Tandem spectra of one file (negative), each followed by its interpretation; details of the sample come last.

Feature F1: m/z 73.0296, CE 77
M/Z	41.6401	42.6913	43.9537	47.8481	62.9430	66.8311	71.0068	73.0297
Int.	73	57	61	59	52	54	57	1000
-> Ion formula C3H5O2-; adduct and structure open. Retention 1025 s.

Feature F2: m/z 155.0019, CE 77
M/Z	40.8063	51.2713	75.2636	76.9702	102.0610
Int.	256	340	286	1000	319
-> Best ion formula, uncertain: C3H7O5S-. This scan alone may not settle the call. Retention 1026 s.

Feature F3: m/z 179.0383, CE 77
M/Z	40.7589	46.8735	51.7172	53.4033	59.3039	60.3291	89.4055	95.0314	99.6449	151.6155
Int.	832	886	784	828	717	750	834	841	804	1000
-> Best ion formula, uncertain: C6H11O4S-. This scan alone may not settle the call. Much of the strong signal is not assigned to this ion. Retention 1026 s.

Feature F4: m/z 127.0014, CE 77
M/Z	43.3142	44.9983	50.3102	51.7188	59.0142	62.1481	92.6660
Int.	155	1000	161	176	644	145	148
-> Likely salt cluster ion: C3H4O4Na-. Retention 1027 s.

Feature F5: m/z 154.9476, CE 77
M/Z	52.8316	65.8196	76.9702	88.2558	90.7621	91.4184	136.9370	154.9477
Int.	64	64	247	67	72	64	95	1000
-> Best ion formula, uncertain: C2H3O4S2-. This scan alone may not settle the call. The spectrum may be mixed. Retention 1027 s.
Assigned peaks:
154.9477: precursor
136.9370: C2HO3S2-
76.9702: CHO2S-

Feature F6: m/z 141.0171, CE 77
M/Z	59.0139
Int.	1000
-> Ion formula C4H6NaO4-; adduct and structure open. Another ion of the same compound would help confirm this. Retention 1028 s.
Assigned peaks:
59.0139: C2H3O2-

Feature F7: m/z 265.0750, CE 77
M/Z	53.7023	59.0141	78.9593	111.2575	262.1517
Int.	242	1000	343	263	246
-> Best ion formula, uncertain: C10H17O6S-. This scan alone may not settle the call. Much of the strong signal is not assigned to this ion. Retention 1028 s.

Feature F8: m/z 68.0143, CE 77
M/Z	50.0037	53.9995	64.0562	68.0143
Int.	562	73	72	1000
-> Likely formula C3H3NO ([M-H]-, ion C3H2NO-). Retention 1029 s.
Assigned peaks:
68.0143: precursor
53.9995: C2NO-
50.0037: C3N-
Possible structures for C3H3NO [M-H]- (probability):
2-aminocycloprop-2-en-1-one, Nc1cc1=O 15%
2-hydroxyprop-2-enenitrile, C=C(O)C#N 11%
Propiolamide, C#CC(N)=O 7%
none of these 67%

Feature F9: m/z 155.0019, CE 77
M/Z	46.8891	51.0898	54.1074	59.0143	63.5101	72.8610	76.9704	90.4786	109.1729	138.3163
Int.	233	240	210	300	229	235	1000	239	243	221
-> Best ion formula, uncertain: C3H7O5S-. Retention 1029 s.

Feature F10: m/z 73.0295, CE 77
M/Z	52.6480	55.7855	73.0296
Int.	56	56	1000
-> Ion formula C3H5O2-; adduct and structure open. This scan alone may not settle the call. Retention 1029 s.

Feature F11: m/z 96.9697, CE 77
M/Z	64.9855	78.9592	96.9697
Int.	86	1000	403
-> Best ion formula, uncertain: CH2ClO3-. This scan alone may not settle the call. Retention 1029 s.
Assigned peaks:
96.9697: precursor
78.9592: CClO2-

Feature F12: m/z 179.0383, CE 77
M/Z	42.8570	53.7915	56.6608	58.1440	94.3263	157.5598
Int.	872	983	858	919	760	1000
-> Best ion formula, uncertain: C6H11O4S-. This scan alone may not settle the call. Much of the strong signal is not assigned to this ion. Retention 1030 s.

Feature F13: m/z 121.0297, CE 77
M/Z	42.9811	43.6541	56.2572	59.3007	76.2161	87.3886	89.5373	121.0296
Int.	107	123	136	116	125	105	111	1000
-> Ion formula C7H5O2-; adduct and structure open. This scan alone may not settle the call. Retention 1030 s.

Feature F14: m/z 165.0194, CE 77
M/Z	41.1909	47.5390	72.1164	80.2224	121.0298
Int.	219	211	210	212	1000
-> Likely formula C8H6O4 ([M-H]-, ion C8H5O4-). This scan alone may not settle the call. Retention 1030 s.
Assigned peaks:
121.0298: C7H5O2-

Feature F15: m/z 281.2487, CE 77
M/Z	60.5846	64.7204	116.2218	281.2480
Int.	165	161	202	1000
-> Ion formula C18H33O2-; adduct and structure open. This scan alone may not settle the call. Retention 1031 s.

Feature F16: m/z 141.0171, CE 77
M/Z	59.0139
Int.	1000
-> Best ion formula, uncertain: C4H6NaO4-. Another ion of the same compound would help confirm this. Retention 1031 s.
Assigned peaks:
59.0139: C2H3O2-

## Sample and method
Source: Escherichia coli
Acquired on: Thermo Orbitrap Exploris 240
Preparation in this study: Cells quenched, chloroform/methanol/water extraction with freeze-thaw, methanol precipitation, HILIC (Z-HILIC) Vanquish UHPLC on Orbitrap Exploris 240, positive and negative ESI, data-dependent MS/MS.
Run details: material: bacterial cell pellet; treatment: untreated growth control; time: 4 h; strain: clinical isolate
Dataset: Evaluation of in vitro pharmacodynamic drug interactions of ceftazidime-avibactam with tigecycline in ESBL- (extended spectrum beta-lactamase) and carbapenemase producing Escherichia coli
